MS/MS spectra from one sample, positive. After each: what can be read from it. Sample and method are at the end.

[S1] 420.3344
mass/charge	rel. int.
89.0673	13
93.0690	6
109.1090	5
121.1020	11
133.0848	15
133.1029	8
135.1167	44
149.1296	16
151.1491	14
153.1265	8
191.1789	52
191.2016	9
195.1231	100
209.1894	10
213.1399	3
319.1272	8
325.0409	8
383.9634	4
Ion C22H46NO6+, likely [M+NH4]+ of C22H42O6; structure open. Confidence 0.78. It comes off at 0.8 min.
Annotated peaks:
209.1894 C14H25O+
195.1231 C8H19O5+
191.1789 C14H23+
151.1491 C11H19+
135.1167 C10H15+
121.1020 C9H13+

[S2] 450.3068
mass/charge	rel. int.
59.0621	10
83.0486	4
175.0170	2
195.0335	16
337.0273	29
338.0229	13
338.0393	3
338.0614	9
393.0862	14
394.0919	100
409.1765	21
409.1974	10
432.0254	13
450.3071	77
Best ion formula, uncertain: C23H40N5O4+. Another ion of the same compound would help confirm this. Much of the strong signal is not assigned to this ion. It comes off at 0.8 min.

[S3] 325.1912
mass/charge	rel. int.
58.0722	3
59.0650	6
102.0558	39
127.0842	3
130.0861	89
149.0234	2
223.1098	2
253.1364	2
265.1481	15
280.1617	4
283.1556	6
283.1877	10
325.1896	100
Formula candidates: C20H25N2O2+ 0.69. If C20H25N2O2+: main product ions: 130.0861 C6H12NO2+, 102.0558 C4H8NO2+. It comes off at 1.1 min.

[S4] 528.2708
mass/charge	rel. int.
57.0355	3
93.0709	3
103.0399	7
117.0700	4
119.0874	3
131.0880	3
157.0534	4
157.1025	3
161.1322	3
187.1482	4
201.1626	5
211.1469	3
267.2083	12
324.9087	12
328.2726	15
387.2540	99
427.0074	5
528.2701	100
Best ion formula, uncertain: C26H43NO8P+. Class: Glycerophospholipids. Confidence 0.77. It comes off at 1.1 min.
Annotated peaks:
528.2701 C26H43NO8P+ precursor
387.2540 C24H35O4+
267.2083 C13H32O3P+
187.1482 C14H19+
117.0700 C9H9+
103.0399 C4H7O3+

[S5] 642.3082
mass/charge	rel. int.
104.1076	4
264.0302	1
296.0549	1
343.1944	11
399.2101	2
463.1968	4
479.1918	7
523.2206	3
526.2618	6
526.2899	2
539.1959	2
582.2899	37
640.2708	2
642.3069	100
Mass differences fit C2H4O2 to 582.2899. Small ions: 104.1076 C5H14NO+. It comes off at 1.3 min.

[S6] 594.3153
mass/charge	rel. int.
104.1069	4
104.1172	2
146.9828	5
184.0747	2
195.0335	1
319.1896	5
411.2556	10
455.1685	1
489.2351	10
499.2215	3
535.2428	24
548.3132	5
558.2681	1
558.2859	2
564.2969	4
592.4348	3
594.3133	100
Mass differences fit CH2O2 to 548.3132, C3H9N to 535.2428. Small ions: 104.1069 C5H14NO+. It comes off at 1.3 min.

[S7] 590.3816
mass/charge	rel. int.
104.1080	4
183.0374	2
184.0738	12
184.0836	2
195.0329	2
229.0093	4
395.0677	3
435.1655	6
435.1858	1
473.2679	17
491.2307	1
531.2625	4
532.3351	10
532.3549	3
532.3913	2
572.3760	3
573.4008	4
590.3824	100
Likely the lipid PC 22:2 (C30H56NO8P, [M+H]+). Confidence 0.71. It comes off at 2.0 min.
Annotated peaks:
590.3824 C30H57NO8P+ precursor
473.2679 C24H42O7P+
184.0738 C5H15NO4P+
104.1080 C5H14NO+

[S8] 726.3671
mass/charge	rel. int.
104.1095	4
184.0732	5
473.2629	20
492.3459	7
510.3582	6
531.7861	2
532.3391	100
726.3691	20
Formula candidates: C36H56NO14+ 0.32. It comes off at 2.0 min.

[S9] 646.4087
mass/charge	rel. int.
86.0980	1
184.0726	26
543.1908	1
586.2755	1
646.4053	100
Best ion formula, uncertain: C33H61NO9P+. Class: Glycerophospholipids. Confidence 0.85. It comes off at 2.0 min.
Annotated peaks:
646.4053 C33H61NO9P+ precursor
184.0726 C9H12O4+•

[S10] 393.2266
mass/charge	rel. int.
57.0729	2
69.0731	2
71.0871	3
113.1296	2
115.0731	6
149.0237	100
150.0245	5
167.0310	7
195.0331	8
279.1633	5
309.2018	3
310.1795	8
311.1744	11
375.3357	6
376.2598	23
Best ion formula, uncertain: C22H33O6+. A better scan would help confirm this. Confidence 0.81. It comes off at 2.3 min.
Annotated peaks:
149.0237 C8H5O3+

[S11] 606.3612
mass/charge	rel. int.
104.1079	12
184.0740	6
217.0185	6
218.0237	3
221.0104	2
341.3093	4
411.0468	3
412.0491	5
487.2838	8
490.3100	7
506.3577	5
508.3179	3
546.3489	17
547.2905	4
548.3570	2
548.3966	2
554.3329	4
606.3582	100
Mass differences fit C3H9N to 547.2905. Small ions: 104.1079 C5H14NO+. It comes off at 2.4 min.

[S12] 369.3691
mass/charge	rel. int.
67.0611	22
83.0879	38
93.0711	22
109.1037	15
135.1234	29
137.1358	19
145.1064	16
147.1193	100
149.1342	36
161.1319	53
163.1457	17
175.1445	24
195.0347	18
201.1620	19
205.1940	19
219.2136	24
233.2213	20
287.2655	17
Small ions: 161.1319 C12H17+. It comes off at 2.9 min.

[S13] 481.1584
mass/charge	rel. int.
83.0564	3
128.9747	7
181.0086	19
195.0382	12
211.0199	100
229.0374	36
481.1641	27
Formula candidates: C17H29N4O10S+ 0.08. It comes off at 3.0 min.

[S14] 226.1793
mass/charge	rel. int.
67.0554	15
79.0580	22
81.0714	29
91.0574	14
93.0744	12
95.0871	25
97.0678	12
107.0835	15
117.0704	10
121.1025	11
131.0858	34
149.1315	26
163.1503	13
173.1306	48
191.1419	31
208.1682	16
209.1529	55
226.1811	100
Composition C13H24NO2+; not identified further. A better scan would help confirm this. It comes off at 3.0 min.

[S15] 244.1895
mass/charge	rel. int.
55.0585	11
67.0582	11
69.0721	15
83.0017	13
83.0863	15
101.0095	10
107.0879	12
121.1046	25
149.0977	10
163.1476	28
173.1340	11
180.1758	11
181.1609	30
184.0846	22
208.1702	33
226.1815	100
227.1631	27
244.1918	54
Likely N-Undecanoylglycine, CCCCCCCCCCC(=O)NCC(=O)O or a close isomer (C13H25NO3, [M+H]+). It comes off at 3.0 min.

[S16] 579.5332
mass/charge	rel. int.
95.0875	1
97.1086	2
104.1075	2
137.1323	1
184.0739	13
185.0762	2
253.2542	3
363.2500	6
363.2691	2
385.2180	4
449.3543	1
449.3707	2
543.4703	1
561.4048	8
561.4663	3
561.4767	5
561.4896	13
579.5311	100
Small ions: 137.1323 C10H17+, 104.1075 C5H14NO+. It comes off at 3.4 min.

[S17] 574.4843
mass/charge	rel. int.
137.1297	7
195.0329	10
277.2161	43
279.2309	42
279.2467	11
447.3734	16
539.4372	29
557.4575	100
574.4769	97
Formula candidates: C36H64NO4+ 0.37. It comes off at 3.6 min.

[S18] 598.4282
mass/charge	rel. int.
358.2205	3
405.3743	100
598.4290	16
Ion C33H60NO8+, likely [M+NH4]+ of C33H56O8; structure open. A better scan would help confirm this. Confidence 0.87. It comes off at 3.9 min.
Structure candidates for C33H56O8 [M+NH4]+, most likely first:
CCCCCCCCCCCCCCCCCCCCCc1cc(O)cc(OC2OC(C(=O)O)C(O)C(O)C2O)c1 (in silico): 0.17
something else: 0.83
Annotated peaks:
598.4290 C33H60NO8+ precursor
405.3743 C27H49O2+

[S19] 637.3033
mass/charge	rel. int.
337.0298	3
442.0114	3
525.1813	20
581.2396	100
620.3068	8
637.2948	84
Formula candidates: C27H50NaO15+ 0.35; C33H49O10S+ 0.08. It comes off at 4.4 min.

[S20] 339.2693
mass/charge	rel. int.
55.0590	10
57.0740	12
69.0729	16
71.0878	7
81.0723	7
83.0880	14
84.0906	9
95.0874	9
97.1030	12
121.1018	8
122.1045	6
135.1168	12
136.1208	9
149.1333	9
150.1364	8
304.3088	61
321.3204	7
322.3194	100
Small ions: 149.1333 C11H17+, 135.1168 C10H15+, 121.1018 C9H13+. It comes off at 4.5 min.

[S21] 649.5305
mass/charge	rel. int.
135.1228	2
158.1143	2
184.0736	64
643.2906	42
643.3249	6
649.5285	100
Tentatively the lipid SM 30:0;O2 (C35H73N2O6P, [M+H]+). A better scan would help confirm this. Confidence 0.60. It comes off at 4.7 min.
Annotated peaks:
649.5285 C35H74N2O6P+ precursor
184.0736 C5H15NO4P+

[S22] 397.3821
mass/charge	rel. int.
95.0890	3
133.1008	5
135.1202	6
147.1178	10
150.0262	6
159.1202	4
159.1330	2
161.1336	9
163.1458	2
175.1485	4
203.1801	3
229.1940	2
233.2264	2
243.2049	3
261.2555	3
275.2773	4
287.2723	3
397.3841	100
Composition C29H49+; not identified further. It comes off at 4.7 min.

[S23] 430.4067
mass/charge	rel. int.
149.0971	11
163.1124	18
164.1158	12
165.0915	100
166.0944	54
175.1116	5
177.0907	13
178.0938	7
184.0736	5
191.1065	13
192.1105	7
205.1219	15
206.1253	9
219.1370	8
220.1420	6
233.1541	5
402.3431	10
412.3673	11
Small ions: 163.1124 C11H15O+, 149.0971 C10H13O+. It comes off at 5.5 min.

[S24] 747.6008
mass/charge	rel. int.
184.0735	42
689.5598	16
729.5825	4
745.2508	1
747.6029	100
Tentatively the lipid SM 36:1;O3 (C41H83N2O7P, [M+H]+). A better scan would help confirm this. Confidence 0.64. It comes off at 5.5 min.
Annotated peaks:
747.6029 C41H84N2O7P+ precursor
689.5598 C38H78N2O6P+
184.0735 C5H15NO4P+

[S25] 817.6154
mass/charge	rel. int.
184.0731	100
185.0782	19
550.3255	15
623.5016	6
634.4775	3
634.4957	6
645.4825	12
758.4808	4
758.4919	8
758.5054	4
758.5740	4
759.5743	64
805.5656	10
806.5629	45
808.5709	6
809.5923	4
Best ion formula, uncertain: C48H86N2O6P+. Confidence 0.74. It comes off at 6.1 min.
Annotated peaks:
759.5743 C46H80O6P+
634.4957 C38H69NO4P+
184.0731 C5H15NO4P+

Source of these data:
Organism: Homo sapiens
Material: plasma
Method: QTOF positive mode
Dataset: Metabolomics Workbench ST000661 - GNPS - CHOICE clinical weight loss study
Keywords: Metabolomics Workbench, ST000661, MS analysis
Repository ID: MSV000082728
